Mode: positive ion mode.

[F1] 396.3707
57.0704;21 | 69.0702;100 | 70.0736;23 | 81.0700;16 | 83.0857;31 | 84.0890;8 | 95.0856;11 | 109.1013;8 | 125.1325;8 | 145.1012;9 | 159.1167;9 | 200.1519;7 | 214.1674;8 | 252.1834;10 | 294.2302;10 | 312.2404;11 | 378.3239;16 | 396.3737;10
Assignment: Ion formula probably C29H47+. What was isolated is the M+1 isotope of that ion. Confidence 0.69. RT = 7.6 min

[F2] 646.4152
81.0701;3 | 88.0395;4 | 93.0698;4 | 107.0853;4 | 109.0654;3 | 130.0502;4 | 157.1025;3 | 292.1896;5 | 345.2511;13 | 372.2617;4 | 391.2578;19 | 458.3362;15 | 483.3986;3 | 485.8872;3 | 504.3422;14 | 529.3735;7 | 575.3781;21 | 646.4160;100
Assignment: Main product ions: 575.3781 C29H52N4NaO6+, 458.3362 C25H45N3NaO3+, 345.2511 C19H34N2NaO2+. Ion formula probably C32H57N5NaO7+. Confidence 0.71. RT = 6.4 min.
Structure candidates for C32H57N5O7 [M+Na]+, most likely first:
- emericellamide E, CCCCCCCCCC1OC(=O)C(C)NC(=O)C(C)NC(=O)C(CC(C)C)NC(=O)C(C(C)C)NC(=O)CNC(=O)C1C: 13%
- other: 87%

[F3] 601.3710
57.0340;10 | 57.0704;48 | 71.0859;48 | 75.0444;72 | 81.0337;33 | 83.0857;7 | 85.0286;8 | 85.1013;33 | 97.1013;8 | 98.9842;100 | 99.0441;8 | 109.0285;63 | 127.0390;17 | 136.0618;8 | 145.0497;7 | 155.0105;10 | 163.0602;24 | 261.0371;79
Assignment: By mass alone: 163.0602 C6H11O5+, 127.0390 C6H7O3+, 109.0285 C6H5O2+, 85.1013 C6H13+, 81.0337 C5H5O+, 75.0444 C3H7O2+, 71.0859 C5H11+, 57.0704 C4H9+. Commonly read as 163.0602 (hexose oxonium), though other structures fit. Candidate ion formulas, none certain: C33H54NaO8+ 0.38. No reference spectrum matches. RT = 6.9 min

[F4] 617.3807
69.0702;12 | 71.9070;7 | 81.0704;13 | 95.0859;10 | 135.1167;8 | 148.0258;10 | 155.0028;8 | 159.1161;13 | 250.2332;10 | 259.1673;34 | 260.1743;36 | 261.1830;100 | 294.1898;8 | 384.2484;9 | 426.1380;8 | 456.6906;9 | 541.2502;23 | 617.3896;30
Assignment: By mass alone: 95.0859 C7H11+, 81.0704 C6H9+, 69.0702 C5H9+. No formula scored well. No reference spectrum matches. RT = 8.2 min

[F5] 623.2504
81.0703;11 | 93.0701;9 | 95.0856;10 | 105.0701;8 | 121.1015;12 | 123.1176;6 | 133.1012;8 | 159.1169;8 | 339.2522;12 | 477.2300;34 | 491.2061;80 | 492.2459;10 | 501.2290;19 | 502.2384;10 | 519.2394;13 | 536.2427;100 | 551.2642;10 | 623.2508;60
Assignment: By mass alone: 105.0701 C8H9+, 95.0856 C7H11+, 93.0701 C7H9+, 81.0703 C6H9+. Candidate ion formulas, none certain: C35H35N4O7+ 0.10. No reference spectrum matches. RT = 7.8 min

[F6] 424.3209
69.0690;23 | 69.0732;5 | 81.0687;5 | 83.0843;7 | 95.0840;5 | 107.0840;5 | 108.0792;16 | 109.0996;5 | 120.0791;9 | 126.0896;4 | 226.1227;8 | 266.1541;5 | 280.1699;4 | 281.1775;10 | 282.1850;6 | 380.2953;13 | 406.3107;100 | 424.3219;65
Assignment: Precursor loses H2O to 406.3107. Ion formula probably C28H42NO2+. Another ion of the same compound would help confirm this. Confidence 0.58. RT = 6.7 min

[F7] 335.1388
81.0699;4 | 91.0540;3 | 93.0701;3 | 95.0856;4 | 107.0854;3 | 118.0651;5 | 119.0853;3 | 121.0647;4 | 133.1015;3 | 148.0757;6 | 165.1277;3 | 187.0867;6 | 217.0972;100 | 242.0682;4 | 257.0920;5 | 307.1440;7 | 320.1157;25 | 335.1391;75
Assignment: Main product ions: 307.1440 C19H19N2O2+, 217.0972 C12H13N2O2+, 187.0867 C11H11N2O+, 148.0757 C9H10NO+. C20H19N2O3+; most likely C20H18N2O3 as [M+H]+. No structure assigned. Confidence 0.80. RT = 6.5 min

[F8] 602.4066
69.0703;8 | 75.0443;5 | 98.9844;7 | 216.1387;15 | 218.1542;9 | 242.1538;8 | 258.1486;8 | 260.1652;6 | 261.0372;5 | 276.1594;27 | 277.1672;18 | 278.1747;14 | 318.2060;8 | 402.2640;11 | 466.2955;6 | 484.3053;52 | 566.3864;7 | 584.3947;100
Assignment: Precursor loses H2O to 584.3947. By mass alone: 75.0443 C3H7O2+, 69.0703 C5H9+. Candidate ion formulas, none certain: C30H61NNaO7S+ 0.26. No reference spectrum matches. RT = 6.4 min

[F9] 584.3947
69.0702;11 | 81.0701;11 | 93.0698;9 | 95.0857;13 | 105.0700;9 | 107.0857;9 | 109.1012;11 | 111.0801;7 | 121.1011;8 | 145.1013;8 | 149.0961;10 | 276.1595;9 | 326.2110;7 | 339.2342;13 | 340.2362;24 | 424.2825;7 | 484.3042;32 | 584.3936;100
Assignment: Ion formula probably C35H54NO6+. Confidence 0.57. RT = 6.4 min

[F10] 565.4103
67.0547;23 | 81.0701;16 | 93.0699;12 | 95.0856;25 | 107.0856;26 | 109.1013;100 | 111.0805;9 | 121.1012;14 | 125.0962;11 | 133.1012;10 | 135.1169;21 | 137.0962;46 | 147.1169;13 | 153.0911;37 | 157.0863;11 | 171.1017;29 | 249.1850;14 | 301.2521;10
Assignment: Fragment formulas: 171.1017 C9H15O3+, 153.0911 C9H13O2+, 137.0962 C9H13O+, 109.1013 C8H13+. Ion formula probably C33H57O7+. Confidence 0.80. RT = 8.3 min

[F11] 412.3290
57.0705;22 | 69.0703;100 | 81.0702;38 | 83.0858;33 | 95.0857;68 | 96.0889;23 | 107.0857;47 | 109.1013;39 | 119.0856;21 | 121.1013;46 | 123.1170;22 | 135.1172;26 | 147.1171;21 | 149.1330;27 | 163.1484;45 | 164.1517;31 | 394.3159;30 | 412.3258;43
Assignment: Composition C28H43O2+; not identified further. What was isolated is the M+1 isotope of that ion. Confidence 0.97. RT = 7.7 min

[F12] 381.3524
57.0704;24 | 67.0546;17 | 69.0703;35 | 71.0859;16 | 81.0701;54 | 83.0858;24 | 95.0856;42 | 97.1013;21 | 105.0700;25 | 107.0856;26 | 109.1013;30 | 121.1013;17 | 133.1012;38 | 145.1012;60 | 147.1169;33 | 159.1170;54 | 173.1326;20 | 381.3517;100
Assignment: Fragment formulas: 109.1013 C8H13+, 95.0856 C7H11+, 81.0701 C6H9+, 69.0703 C5H9+. C28H45+; most likely C28H48O2 as [M+H-2H2O]+. No structure assigned. Confidence 0.83. RT = 7.9 min

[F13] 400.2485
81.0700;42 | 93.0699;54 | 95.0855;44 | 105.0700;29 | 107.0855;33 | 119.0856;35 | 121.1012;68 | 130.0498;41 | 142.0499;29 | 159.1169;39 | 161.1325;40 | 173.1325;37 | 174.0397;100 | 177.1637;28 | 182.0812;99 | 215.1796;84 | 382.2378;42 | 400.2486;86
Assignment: Precursor loses H2O to 382.2378. Fragments: 215.1796 C16H23+, 182.0812 C9H12NO3+, 93.0699 C7H9+. C24H34NO4+; most likely C24H33NO4 as [M+H]+. No structure assigned. Confidence 0.96. RT = 7.3 min.
Structure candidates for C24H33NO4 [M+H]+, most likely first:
- Beauversetin, CC=CC=CC1C(C)=CC2CC(C)CCC2C1(C)C(O)=C1C(=O)NC(CO)C1=O: 20%
- Altersetin, CC=CC=CC1C=CC2CC(C)CCC2C1(C)C(=O)C1=C(O)C(C(C)O)NC1=O: 9%
- other: 71%

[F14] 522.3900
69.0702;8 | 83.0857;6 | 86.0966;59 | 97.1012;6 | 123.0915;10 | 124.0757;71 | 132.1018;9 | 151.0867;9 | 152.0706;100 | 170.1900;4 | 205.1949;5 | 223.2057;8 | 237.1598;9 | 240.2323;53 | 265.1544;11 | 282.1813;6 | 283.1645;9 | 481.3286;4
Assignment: Fragments: 152.0706 C8H10NO2+, 124.0757 C7H10NO+. Ion formula probably C29H52N3O5+. Confidence 0.55. RT = 7.4 min

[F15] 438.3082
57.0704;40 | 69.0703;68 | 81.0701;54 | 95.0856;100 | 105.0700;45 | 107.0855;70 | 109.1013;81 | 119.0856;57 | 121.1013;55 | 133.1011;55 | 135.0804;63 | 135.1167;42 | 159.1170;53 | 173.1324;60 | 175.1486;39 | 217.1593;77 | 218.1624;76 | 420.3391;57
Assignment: Composition C29H41O3+; not identified further. What was isolated is the M+1 isotope of that ion. Confidence 0.91. RT = 7.1 min

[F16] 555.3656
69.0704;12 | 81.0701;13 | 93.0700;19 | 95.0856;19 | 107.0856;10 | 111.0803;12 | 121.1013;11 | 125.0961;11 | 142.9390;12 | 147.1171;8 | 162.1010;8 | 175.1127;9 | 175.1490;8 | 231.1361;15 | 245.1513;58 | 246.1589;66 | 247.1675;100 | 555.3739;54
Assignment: By mass alone: 125.0961 C8H13O+, 111.0803 C7H11O+, 107.0856 C8H11+, 95.0856 C7H11+, 93.0700 C7H9+, 81.0701 C6H9+, 69.0704 C5H9+. Candidate ion formulas, none certain: C32H52NaO6+ 0.13. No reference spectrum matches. RT = 7.9 min

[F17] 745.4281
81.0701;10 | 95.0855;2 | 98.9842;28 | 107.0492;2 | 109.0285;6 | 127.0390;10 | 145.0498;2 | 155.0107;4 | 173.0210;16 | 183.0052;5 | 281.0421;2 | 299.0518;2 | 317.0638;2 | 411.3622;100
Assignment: By mass alone: 127.0390 C6H7O3+, 109.0285 C6H5O2+, 81.0701 C6H9+. Candidate ion formulas, none certain: C38H66O12P+ 0.27; C43H62NaO9+ 0.11. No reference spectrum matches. RT = 6.6 min

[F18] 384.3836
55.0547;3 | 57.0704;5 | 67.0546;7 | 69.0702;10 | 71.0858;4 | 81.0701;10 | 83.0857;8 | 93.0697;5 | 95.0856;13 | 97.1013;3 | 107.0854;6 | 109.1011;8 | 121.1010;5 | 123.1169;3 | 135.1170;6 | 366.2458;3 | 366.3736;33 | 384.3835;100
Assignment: Precursor loses H2O to 366.3736. Ion formula probably C24H50NO2+. The call may need more than this one scan. Confidence 0.74. RT = 6.7 min.
Structure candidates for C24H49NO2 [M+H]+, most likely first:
- Diethylaminoethyl stearate, CCCCCCCCCCCCCCCCCC(=O)OCCN(CC)CC: 33%
- other: 67%

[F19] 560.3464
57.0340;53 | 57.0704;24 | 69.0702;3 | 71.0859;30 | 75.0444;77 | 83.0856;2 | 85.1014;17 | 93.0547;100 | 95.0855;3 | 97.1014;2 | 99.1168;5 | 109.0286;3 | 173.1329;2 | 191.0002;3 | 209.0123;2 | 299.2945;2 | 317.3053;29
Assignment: Assigned ions: 93.0547 C3H9O3+, 75.0444 C3H7O2+. A weak lead: SQMG O-16:0, C25H50O10S, [M+NH4]+. Confidence 0.65. RT = 6.3 min

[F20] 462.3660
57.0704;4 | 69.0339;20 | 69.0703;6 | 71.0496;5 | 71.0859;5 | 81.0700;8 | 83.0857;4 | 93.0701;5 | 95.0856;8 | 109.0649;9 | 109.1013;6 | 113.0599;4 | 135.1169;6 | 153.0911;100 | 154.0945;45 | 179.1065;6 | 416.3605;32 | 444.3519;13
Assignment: Precursor loses CH2O2 to 416.3605. Ion formula probably C29H49O4+. What was isolated is the M+1 isotope of that ion. Confidence 0.79. RT = 7.7 min

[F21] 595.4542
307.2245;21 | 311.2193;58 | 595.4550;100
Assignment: C33H64NaO7+; most likely C33H64O7 as [M+Na]+. No structure assigned. Another ion of the same compound would help confirm this. Confidence 0.72. RT = 7.3 min

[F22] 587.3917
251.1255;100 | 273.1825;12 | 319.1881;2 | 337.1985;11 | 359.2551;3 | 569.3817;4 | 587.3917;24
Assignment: Candidate ion formulas, none certain: C33H56NaO7+ 0.81. If right, neutral C33H56O7, [M+Na]+. Assuming C33H56NaO7+: peaks explained: 569.3817 C33H54NaO6+, 337.1985 C17H30NaO5+, 273.1825 C16H26NaO2+, 251.1255 C12H20NaO4+. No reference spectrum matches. RT = 7.4 min

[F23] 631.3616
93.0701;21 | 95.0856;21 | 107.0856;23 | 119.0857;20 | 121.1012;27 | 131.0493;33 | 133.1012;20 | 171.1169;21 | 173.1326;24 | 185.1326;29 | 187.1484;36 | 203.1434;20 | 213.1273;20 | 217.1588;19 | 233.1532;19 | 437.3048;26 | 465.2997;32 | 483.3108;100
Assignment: By mass alone: 171.1169 C13H15+, 119.0857 C9H11+, 107.0856 C8H11+, 95.0856 C7H11+, 93.0701 C7H9+. Candidate ion formulas, none certain: C32H56O10P+ 0.18; C39H51O7+ 0.09. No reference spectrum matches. RT = 7.0 min

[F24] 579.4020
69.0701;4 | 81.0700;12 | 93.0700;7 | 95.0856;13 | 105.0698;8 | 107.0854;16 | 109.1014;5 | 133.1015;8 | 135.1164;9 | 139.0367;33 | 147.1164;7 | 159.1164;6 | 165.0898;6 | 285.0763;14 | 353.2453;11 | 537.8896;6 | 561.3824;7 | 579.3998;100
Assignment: By mass alone: 109.1014 C8H13+, 107.0854 C8H11+, 105.0698 C8H9+, 95.0856 C7H11+, 93.0700 C7H9+, 81.0700 C6H9+, 69.0701 C5H9+. Candidate ion formulas, none certain: C35H56NaO5+ 0.12. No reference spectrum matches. RT = 8.0 min

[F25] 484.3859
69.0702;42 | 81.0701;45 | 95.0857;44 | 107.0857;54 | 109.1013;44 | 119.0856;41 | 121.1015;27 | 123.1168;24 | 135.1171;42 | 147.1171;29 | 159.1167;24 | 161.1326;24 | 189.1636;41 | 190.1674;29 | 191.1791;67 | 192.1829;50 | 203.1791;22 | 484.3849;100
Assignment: C32H51O3+; most likely C32H50O3 as [M+H]+. No structure assigned. What was isolated is the M+1 isotope of that ion. Confidence 0.85. RT = 8.3 min

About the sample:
Source given for the study: environmental samples
Mass spectrometer: Q Exactive
Method: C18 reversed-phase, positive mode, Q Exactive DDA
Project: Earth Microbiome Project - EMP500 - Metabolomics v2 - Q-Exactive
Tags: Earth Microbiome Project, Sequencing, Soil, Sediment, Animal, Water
